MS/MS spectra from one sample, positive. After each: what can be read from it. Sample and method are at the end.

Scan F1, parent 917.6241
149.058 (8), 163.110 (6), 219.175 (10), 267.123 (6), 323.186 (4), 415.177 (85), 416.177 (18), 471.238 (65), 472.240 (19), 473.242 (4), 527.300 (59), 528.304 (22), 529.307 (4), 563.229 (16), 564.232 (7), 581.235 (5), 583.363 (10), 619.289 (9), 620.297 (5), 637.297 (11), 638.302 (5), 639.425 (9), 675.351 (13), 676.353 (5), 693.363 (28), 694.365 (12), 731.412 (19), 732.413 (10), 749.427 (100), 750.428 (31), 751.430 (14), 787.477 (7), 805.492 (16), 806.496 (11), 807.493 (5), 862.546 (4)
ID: [M+H]+ of C56H84O10; best candidate, uncertain: CC(C)(C)c1cc(CCC(=O)OCC(CO)(COC(=O)CCc2cc(C(C)(C)C)c(O)c(C(C)(C)C)c2)COC(=O)CCc2cc(C(C)(C)C)c(O)c(C(C)(C)C)c2)cc(C(C)(C)C)c1O. Estimated probability 0.66. Retention 11.9 min.
Structure candidates for C56H84O10 [M+H]+, most likely first: CC(C)(C)c1cc(CCC(=O)OCC(CO)(COC(=O)CCc2cc(C(C)(C)C)c(O)c(C(C)(C)C)c2)COC(=O)CCc2cc(C(C)(C)C)c(O)c(C(C)(C)C)c2)cc(C(C)(C)C)c1O, p=66%; none of these, p=34%
Fragment ions: 149.058 C9H9O2+; 219.175 C15H23O+; 267.123 C14H19O5+; 323.186 C18H27O5+; 415.177 C23H27O7+; 527.300 C31H43O7+; 563.229 C32H35O9+; 581.235 C32H37O10+; 583.363 C35H51O7+; 619.289 C36H43O9+; 637.297 C36H45O10+; 639.425 C39H59O7+; 675.351 C40H51O9+; 693.363 C40H53O10+; 731.412 C44H59O9+ (C12H26O lost); 749.427 C44H61O10+ (C12H24 lost); 787.477 C48H67O9+ (C8H18O lost); 805.492 C48H69O10+ (C8H16 lost)

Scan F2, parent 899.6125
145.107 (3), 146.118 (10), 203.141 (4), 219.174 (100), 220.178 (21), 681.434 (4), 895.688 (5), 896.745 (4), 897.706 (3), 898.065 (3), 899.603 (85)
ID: Best ion formula, uncertain: C56H83O9+. Estimated probability 0.67. Retention 11.9 min.
Structure candidates for C56H84O10 [M+H-H2O]+, most likely first: CC(C)(C)c1cc(CCC(=O)OCC(CO)(COC(=O)CCc2cc(C(C)(C)C)c(O)c(C(C)(C)C)c2)COC(=O)CCc2cc(C(C)(C)C)c(O)c(C(C)(C)C)c2)cc(C(C)(C)C)c1O, p=32%; none of these, p=68%
Fragment ions: 219.174 C15H23O+; 681.434 C41H61O8+; 899.603 precursor

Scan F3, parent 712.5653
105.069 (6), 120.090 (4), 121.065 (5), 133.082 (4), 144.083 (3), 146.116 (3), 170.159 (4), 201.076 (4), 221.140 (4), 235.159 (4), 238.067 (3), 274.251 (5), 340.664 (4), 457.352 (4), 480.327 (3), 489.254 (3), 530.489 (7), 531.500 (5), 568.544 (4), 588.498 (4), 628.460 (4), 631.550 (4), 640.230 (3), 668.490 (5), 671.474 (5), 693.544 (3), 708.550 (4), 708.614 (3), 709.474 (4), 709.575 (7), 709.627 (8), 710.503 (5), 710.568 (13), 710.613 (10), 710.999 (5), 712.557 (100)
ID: Best ion formula, uncertain: C41H76NO8+. The selected precursor is its M+2 isotope peak. Retention 11.9 min.

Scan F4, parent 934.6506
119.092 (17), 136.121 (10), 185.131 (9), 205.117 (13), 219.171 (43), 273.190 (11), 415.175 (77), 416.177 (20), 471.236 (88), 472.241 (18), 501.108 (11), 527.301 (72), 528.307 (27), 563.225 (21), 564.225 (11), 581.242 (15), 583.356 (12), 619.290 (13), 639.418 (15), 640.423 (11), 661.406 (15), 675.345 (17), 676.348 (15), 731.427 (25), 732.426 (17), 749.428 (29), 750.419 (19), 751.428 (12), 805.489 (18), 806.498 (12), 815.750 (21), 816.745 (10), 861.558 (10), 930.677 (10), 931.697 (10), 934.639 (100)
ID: Best ion formula, uncertain: C56H88NO10+. Another ion of the same compound would help confirm this. Estimated probability 0.76. Retention 11.9 min.
Fragment ions: 185.131 C14H17+; 415.175 C23H27O7+; 527.301 C31H43O7+; 581.242 C32H37O10+; 639.418 C35H59O10+; 640.423 C38H58NO7+; 661.406 C41H57O7+; 749.428 C44H61O10+ (C12H27N lost); 750.419 C43H60NO10+ (C13H28 lost); 805.489 C48H69O10+ (C8H19N lost); 861.558 C52H77O10+ (C4H11N lost); 934.639 precursor

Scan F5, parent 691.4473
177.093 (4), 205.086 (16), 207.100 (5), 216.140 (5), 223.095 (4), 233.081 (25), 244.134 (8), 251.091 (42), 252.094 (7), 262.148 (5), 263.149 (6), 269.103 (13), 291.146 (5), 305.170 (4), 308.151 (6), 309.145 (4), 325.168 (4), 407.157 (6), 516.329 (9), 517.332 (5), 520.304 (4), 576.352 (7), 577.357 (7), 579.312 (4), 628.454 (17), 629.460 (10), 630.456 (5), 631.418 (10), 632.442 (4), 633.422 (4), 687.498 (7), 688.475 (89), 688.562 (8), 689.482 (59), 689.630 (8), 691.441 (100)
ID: Best ion formula, uncertain: C37H64NaO10+. Retention 12.0 min.

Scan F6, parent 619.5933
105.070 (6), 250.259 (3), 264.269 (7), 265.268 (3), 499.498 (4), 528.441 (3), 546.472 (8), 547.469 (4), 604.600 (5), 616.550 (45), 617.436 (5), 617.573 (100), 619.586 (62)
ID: Likely inorganic or metal-containing ion. Estimated probability 0.80. Retention 12.1 min.

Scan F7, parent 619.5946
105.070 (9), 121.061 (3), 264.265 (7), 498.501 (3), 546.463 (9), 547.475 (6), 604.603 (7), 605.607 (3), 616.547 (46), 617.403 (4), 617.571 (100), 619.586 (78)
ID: Likely inorganic or metal-containing ion. Estimated probability 0.80. Retention 12.1 min.

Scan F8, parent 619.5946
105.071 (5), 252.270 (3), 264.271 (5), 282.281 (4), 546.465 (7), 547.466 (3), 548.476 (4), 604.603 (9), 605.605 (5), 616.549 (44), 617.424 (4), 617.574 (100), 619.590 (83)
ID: Likely inorganic or metal-containing ion. Estimated probability 0.80. Retention 12.1 min.

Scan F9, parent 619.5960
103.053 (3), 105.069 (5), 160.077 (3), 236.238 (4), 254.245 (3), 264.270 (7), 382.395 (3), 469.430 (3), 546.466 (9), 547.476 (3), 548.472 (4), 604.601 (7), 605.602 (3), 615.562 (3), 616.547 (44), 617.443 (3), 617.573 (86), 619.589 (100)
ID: Likely inorganic or metal-containing ion. Estimated probability 0.80. Retention 12.2 min.

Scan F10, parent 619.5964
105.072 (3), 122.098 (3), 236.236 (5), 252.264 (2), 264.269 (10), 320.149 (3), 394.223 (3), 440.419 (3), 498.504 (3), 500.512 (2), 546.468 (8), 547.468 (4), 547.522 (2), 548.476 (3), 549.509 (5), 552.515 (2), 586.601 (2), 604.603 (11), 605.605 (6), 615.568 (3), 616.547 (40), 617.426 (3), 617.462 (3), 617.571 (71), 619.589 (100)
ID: Likely inorganic or metal-containing ion. Estimated probability 0.80. Retention 12.2 min.

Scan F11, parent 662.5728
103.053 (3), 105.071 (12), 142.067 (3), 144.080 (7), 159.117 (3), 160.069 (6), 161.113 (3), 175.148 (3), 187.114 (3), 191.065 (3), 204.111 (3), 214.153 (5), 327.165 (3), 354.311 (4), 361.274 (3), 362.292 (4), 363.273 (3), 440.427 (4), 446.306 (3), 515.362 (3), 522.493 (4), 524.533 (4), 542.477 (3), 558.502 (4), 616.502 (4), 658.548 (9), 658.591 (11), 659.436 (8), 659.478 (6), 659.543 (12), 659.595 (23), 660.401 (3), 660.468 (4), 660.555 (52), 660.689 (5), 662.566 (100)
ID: Best ion formula, uncertain: C41H76NO5+. Retention 12.2 min.

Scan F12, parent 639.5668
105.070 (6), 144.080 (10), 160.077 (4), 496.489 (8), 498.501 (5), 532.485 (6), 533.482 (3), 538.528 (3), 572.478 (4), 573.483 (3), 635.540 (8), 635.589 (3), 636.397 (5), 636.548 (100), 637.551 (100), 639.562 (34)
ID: Likely inorganic or metal-containing ion. Estimated probability 0.80. Retention 12.3 min.

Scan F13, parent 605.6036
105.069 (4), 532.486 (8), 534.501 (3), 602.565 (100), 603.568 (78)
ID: Likely inorganic or metal-containing ion. Estimated probability 0.80. Retention 12.4 min.

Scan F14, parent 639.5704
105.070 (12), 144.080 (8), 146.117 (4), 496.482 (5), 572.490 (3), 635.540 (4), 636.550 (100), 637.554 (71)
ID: Likely inorganic or metal-containing ion. Estimated probability 0.80. Retention 12.6 min.

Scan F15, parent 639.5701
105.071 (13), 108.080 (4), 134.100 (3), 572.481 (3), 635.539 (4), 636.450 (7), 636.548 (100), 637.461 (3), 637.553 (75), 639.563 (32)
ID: Likely inorganic or metal-containing ion. Estimated probability 0.80. Retention 12.7 min.

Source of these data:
Species: Cyanobacteria
Instrument: maXis
Preparation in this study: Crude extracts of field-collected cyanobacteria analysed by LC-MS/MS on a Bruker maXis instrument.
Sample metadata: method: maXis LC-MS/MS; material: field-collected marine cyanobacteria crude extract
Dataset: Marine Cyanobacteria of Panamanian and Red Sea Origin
Tags: cyanobacteria
